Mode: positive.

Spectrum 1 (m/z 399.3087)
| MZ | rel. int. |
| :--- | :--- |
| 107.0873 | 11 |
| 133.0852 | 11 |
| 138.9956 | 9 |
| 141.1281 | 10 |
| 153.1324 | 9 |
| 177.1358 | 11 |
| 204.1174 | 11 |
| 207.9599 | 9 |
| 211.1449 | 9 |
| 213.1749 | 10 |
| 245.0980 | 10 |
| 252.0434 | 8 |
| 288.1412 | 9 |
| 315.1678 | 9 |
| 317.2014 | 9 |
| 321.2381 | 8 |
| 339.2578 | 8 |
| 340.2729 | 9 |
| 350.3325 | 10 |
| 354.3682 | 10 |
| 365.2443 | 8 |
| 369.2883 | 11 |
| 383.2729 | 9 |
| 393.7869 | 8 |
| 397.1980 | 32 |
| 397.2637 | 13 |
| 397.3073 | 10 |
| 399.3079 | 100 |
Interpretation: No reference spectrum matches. No confident formula. Low-mass fragments fit 141.1281 C9H17O+. RT 7.0 min.

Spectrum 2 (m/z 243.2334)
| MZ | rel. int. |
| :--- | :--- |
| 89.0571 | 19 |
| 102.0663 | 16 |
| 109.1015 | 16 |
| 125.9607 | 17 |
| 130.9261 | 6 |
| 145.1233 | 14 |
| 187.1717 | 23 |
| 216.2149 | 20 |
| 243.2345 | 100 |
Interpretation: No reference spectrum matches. No confident formula. Low-mass fragments fit 145.1233 C8H17O2+. RT 7.4 min.

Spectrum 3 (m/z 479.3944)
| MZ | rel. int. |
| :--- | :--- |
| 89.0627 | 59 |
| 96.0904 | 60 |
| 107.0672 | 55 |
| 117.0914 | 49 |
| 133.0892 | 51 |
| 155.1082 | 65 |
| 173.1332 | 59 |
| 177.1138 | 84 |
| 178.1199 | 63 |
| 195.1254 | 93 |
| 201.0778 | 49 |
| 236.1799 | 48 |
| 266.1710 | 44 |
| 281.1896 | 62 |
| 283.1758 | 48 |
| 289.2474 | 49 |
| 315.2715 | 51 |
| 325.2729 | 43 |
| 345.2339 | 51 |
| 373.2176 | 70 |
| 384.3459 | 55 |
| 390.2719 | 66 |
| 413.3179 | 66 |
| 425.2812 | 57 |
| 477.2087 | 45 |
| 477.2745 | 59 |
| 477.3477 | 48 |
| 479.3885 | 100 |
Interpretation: Tentative composition C26H55O7+. A better scan would help confirm this. Some main peaks are unassigned, so the spectrum may be mixed. RT 7.5 min.

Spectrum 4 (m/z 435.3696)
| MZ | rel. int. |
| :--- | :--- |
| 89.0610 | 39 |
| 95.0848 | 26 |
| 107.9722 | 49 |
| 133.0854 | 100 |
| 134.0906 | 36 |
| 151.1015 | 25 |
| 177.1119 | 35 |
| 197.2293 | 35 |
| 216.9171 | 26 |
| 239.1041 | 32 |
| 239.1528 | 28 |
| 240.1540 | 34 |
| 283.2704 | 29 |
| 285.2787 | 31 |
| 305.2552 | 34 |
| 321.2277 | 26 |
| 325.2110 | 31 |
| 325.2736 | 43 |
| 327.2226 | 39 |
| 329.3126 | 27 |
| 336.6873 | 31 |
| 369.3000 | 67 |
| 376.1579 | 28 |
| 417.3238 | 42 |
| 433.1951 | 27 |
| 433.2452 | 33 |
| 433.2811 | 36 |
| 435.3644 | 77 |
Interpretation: Tentative composition C24H51O6+. This spectrum alone may not be enough to confirm it. Some main peaks are unassigned, so the spectrum may be mixed. RT 7.6 min.

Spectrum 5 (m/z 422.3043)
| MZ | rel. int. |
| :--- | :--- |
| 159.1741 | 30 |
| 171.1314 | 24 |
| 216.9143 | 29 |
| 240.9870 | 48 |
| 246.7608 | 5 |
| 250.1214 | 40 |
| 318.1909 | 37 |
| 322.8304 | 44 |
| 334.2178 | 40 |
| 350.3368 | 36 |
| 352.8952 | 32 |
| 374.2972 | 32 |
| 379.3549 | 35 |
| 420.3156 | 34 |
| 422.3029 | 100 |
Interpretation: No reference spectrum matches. No confident formula. Losses from the precursor: CH4S to 374.2972. Low-mass fragments fit 159.1741 C10H23O+. RT 9.1 min.

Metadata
Species: Homo sapiens
Instrument: maXis
Study design: Skin molecules were sampled by swabbing the hands of volunteers and their mobile phones to test whether traces of a person can be detected on objects. Runs cover several hand samples per volunteer plus one phone sample.
Material: hand skin swab
Method: C18 reverse phase, ESI positive, maXis
Clinical group: healthy
Extract: ethanol-water (1:1)
Data set: Trace detection of skin molecules on objects Volunteers 1-11 MS/MS Data
MassIVE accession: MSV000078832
